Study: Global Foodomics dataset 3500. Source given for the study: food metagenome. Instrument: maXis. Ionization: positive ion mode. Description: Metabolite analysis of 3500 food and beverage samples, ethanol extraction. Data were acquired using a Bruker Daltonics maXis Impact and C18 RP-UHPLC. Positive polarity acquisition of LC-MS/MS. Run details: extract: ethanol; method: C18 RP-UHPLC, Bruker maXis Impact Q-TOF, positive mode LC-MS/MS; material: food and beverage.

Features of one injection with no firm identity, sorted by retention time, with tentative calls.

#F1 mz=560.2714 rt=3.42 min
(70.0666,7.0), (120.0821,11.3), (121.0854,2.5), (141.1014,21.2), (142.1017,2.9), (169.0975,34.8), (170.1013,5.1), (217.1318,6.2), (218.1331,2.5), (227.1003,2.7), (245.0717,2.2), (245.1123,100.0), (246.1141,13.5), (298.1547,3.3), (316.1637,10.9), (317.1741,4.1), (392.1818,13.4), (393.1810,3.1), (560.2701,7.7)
Fragments: 392.1818 C19H26N3O6+, 317.1741 C19H25O4+, 245.1123 C10H17N2O5+, 169.0975 C8H13N2O2+, 141.1014 C7H13N2O+. Likely CC(N)C(=O)N1CCCC1C(=O)NC(Cc1ccccc1)C(=O)N1CCCC1C(=O)NC(CCC(=O)O)C(=O)O or a close isomer (C27H37N5O8, [M+H]+). Likely class: Polypeptides. (p = 0.78).
Structure candidates for C27H37N5O8 [M+H]+, most likely first: CC(N)C(=O)N1CCCC1C(=O)NC(Cc1ccccc1)C(=O)N1CCCC1C(=O)NC(CCC(=O)O)C(=O)O (78%) | not listed (22%)

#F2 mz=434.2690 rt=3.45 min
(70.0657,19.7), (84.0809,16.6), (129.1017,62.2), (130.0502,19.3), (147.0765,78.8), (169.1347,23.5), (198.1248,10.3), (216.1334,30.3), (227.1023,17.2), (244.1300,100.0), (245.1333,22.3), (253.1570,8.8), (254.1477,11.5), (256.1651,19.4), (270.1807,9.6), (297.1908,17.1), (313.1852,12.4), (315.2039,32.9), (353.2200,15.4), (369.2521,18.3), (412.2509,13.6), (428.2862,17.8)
Fragments with one fitting formula: 147.0765 C5H11N2O3+, 130.0502 C5H8NO3+, 70.0657 C4H8N+. Commonly read as 70.0657 (proline immonium), though other structures fit.

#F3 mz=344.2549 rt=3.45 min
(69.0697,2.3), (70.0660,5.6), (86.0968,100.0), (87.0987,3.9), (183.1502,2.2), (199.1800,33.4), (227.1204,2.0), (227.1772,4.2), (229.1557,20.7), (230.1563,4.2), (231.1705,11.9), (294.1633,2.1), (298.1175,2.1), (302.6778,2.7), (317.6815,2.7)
Main product ions: 231.1705 C11H23N2O3+, 229.1557 C11H21N2O3+, 199.1800 C11H23N2O+, 86.0968 C5H12N+. [M+H]+ of C17H33N3O4; a weak lead is Leu-Ile-Val, CCC(C)C(NC(=O)C(N)CC(C)C)C(=O)NC(C(=O)O)C(C)C or something close to it. (p = 0.52).
Structure candidates for C17H33N3O4 [M+H]+, most likely first: Ile-Ile-Val, CCC(C)C(N)C(=O)NC(C(=O)NC(C(=O)O)C(C)C)C(C)CC (18%) | Leu-Ile-Val, CCC(C)C(NC(=O)C(N)CC(C)C)C(=O)NC(C(=O)O)C(C)C (7%) | Ile-Leu-Val, CCC(C)C(N)C(=O)NC(CC(C)C)C(=O)NC(C(=O)O)C(C)C (7%) | Leu-Leu-Val, CC(C)CC(N)C(=O)NC(CC(C)C)C(=O)NC(C(=O)O)C(C)C (5%) | not listed (63%)

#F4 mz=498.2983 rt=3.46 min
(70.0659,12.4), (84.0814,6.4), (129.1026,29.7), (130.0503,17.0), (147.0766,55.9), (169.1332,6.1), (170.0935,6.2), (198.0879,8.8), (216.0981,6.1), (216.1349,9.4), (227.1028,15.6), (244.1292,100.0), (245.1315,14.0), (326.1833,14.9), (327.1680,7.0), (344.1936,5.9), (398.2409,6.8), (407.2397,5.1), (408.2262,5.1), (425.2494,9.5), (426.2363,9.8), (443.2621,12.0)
Fragments with one fitting formula: 147.0766 C5H11N2O3+, 130.0503 C5H8NO3+, 129.1026 C6H13N2O+.

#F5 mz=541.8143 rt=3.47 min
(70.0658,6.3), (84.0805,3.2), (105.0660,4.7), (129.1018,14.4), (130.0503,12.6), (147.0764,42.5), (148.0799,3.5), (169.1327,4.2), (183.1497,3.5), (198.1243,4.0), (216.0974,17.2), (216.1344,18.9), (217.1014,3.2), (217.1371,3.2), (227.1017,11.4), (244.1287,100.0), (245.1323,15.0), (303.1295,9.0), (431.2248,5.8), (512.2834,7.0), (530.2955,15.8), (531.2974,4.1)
Fragments with one fitting formula: 147.0764 C5H11N2O3+, 130.0503 C5H8NO3+, 70.0658 C4H8N+.

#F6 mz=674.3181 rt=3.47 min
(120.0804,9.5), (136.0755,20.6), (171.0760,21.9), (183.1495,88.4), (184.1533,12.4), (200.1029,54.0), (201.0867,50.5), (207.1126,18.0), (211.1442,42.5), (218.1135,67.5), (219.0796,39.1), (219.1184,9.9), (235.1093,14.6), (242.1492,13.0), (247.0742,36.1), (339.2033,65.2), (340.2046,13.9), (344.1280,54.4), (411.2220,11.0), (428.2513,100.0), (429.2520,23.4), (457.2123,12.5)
Fragments with one fitting formula: 171.0760 C7H11N2O3+, 120.0804 C8H10N+.

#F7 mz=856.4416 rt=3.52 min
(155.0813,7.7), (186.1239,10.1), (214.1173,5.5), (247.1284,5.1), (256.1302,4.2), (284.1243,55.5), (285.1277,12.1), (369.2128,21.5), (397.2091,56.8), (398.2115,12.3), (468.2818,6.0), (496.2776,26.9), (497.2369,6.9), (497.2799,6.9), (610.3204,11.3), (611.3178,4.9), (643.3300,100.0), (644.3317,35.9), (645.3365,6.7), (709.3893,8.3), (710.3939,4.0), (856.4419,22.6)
Peaks explained: 247.1284 C10H19N2O5+, 186.1239 C8H16N3O2+, 155.0813 C7H11N2O2+. Ion C37H62N9O14+, likely [M+H]+ of C37H61N9O14; structure open. (p = 0.85).
Structure candidates for C37H61N9O14 [M+H]+, most likely first: CCC(C)C(NC(=O)C(CCC(=O)O)NC(=O)CNC(=O)C1CCCN1C(=O)C(NC(=O)C(N)CC(N)=O)C(C)C)C(=O)NC(C(=O)NC(CCC(=O)O)C(=O)O)C(C)C (in silico) (7%) | CC(C)CC(NC(=O)C(CCC(=O)O)NC(=O)CNC(=O)C1CCCN1C(=O)C(NC(=O)C(N)CC(N)=O)C(C)C)C(=O)NC(C(=O)NC(CCC(=O)O)C(=O)O)C(C)C (in silico) (4%) | not listed (89%)

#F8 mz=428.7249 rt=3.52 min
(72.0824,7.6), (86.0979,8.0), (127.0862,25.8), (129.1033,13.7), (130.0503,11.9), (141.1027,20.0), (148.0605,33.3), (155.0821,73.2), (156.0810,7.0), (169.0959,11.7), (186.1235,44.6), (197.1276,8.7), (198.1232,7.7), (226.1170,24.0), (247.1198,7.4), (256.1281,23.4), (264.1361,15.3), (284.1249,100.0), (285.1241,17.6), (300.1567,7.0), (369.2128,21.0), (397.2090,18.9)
Fragments with one fitting formula: 156.0810 C11H10N+, 141.1027 C7H13N2O+, 130.0503 C5H8NO3+.

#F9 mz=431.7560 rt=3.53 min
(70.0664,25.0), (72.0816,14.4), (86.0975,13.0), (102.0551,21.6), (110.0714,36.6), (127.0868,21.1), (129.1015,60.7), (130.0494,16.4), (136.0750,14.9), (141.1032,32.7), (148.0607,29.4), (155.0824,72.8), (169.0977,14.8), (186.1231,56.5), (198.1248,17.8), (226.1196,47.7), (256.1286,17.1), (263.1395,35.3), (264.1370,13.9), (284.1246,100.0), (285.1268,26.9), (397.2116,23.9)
Fragments with one fitting formula: 141.1032 C7H13N2O+, 130.0494 C5H8NO3+, 102.0551 C4H8NO2+.

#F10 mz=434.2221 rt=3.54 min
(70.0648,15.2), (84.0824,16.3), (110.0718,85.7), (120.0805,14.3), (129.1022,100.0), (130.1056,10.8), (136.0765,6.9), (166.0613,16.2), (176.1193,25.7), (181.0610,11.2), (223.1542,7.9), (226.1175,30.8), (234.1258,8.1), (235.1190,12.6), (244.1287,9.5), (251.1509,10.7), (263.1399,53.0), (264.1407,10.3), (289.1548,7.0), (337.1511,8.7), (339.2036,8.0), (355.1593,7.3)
Fragments with one fitting formula: 136.0765 C8H10NO+, 120.0805 C8H10N+, 70.0648 C4H8N+. Commonly read as 70.0648 (proline immonium), though other structures fit.

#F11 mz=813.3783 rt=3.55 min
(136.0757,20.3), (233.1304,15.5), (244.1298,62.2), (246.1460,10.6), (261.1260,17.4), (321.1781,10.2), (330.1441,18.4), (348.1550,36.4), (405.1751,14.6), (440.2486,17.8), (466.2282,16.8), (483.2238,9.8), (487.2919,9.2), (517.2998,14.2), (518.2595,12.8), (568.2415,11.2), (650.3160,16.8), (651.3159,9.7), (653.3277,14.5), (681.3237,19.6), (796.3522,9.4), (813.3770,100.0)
Assigned ions: 330.1441 C17H20N3O4+, 136.0757 C8H10NO+. Ion C38H53N8O12+, likely [M+H]+ of C38H52N8O12; structure open. Likely class: Polypeptides. (p = 0.88).
Structure candidates for C38H52N8O12 [M+H]+, most likely first: CC(C)CC(NC(=O)CNC(=O)C(Cc1ccc(O)cc1)NC(=O)C(CO)NC(=O)C1CCCN1C(=O)C(N)Cc1ccc(O)cc1)C(=O)NC(CC(N)=O)C(=O)O (41%) | not listed (59%)

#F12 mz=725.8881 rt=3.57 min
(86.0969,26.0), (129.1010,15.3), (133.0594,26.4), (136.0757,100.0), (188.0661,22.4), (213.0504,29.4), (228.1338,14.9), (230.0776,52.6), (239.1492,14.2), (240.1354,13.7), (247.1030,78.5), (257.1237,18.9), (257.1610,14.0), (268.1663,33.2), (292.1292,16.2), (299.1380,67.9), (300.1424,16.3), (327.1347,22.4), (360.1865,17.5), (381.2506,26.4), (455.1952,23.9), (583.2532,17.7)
Fragments with one fitting formula: 86.0969 C5H12N+. Commonly read as 86.0969 (leucine or isoleucine immonium), though other structures fit.

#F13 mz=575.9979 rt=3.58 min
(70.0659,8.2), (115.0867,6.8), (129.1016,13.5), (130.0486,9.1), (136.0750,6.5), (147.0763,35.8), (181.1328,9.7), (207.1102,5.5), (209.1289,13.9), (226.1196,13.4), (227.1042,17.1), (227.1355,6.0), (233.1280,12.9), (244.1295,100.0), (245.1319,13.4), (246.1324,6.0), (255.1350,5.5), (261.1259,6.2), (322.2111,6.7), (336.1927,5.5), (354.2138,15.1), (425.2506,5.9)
Fragments with one fitting formula: 147.0763 C5H11N2O3+, 115.0867 C5H11N2O+, 70.0659 C4H8N+.

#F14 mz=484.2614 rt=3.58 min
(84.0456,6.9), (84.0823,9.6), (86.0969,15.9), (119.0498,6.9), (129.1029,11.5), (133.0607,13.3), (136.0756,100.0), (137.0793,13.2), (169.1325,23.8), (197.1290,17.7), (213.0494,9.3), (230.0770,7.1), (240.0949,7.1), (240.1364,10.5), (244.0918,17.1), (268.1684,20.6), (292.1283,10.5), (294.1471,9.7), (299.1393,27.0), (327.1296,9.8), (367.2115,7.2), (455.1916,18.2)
Fragments with one fitting formula: 129.1029 C6H13N2O+, 86.0969 C5H12N+. Commonly read as 86.0969 (leucine or isoleucine immonium), though other structures fit.

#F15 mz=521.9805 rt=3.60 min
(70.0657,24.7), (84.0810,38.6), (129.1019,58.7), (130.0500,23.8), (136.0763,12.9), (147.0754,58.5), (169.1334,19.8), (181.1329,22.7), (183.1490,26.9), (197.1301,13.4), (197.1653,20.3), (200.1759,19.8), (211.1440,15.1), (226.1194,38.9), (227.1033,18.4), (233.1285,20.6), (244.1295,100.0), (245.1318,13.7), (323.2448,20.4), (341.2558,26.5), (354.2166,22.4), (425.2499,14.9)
Fragments with one fitting formula: 130.0500 C5H8NO3+, 84.0810 C5H10N+, 70.0657 C4H8N+. Commonly read as 84.0810 (lysine or pipecolate immonium), 70.0657 (proline immonium), though other structures fit.

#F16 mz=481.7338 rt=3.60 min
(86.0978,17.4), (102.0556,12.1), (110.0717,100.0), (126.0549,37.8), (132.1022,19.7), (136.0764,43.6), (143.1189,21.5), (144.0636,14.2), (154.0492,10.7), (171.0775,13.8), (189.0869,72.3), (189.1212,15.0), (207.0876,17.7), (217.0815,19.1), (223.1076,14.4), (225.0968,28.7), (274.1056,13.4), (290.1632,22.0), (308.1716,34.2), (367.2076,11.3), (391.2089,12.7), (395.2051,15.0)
Fragments with one fitting formula: 143.1189 C7H15N2O+, 136.0764 C8H10NO+, 132.1022 C6H14NO2+. Commonly read as 136.0764 (tyrosine immonium), though other structures fit.

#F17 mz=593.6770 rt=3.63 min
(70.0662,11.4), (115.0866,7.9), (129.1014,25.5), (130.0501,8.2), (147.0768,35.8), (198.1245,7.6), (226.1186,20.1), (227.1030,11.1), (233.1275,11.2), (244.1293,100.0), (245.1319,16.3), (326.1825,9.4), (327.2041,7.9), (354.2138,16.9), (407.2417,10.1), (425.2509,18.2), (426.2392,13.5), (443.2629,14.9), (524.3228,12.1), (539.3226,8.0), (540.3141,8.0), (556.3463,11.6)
Fragments with one fitting formula: 130.0501 C5H8NO3+, 115.0866 C5H11N2O+.

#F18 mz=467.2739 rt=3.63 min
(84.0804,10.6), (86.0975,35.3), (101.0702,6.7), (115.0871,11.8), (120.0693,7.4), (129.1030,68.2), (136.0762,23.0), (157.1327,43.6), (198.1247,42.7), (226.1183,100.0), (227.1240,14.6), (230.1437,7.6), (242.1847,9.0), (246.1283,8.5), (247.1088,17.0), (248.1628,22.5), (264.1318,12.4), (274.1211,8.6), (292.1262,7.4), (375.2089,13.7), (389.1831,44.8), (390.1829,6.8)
Fragments with one fitting formula: 136.0762 C8H10NO+, 129.1030 C6H13N2O+, 115.0871 C5H11N2O+. Commonly read as 136.0762 (tyrosine immonium), though other structures fit.

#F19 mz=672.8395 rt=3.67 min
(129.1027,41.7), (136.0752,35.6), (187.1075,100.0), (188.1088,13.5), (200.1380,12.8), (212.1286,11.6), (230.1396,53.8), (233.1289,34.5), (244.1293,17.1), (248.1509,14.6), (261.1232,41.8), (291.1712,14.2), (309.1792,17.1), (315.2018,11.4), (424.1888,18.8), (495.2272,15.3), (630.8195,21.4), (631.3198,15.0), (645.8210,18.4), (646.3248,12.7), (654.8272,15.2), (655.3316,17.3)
Mass differences fit H2O to 654.8272. Fragments with one fitting formula: 129.1027 C6H13N2O+.

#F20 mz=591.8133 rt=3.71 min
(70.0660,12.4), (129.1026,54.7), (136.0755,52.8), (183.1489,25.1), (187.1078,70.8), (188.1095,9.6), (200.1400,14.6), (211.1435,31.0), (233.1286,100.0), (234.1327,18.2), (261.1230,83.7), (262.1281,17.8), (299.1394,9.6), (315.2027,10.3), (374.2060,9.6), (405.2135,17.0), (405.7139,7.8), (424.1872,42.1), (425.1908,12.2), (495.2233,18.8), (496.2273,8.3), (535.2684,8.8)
Fragments with one fitting formula: 129.1026 C6H13N2O+, 70.0660 C4H8N+.

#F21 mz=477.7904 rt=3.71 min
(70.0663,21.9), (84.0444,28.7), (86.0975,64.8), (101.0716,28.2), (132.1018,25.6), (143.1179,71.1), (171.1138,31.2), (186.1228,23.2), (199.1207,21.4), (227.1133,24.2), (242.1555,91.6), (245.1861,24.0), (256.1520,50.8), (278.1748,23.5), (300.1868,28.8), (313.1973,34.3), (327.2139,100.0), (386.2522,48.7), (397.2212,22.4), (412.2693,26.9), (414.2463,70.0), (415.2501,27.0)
Fragments with one fitting formula: 101.0716 C4H9N2O+, 86.0975 C5H12N+, 84.0444 C4H6NO+. Commonly read as 86.0975 (leucine or isoleucine immonium), 84.0444 (glutamate or glutamine fragment), though other structures fit.

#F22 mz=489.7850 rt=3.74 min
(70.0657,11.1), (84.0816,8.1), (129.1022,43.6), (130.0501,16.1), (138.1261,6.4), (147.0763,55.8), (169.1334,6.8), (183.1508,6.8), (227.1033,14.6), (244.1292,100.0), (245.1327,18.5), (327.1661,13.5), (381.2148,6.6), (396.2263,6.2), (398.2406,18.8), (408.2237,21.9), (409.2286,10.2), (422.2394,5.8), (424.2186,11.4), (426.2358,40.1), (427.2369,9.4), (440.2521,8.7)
Fragments with one fitting formula: 147.0763 C5H11N2O3+, 130.0501 C5H8NO3+, 70.0657 C4H8N+.
